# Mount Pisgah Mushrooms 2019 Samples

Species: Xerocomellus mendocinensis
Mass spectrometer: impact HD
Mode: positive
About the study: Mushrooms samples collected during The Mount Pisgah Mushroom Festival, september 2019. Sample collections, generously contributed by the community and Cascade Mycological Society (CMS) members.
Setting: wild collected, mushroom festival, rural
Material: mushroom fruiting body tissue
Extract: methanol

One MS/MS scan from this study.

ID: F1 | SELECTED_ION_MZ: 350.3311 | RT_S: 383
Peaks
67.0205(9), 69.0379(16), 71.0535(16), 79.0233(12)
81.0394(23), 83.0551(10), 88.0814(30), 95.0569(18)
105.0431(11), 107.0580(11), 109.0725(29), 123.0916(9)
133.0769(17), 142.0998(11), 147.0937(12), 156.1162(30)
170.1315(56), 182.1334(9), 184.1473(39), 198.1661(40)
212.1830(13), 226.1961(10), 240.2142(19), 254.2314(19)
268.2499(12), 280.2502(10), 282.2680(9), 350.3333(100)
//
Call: Precursor loses C5H8 to 282.2680. By mass alone: 123.0916 C7H11N2+.
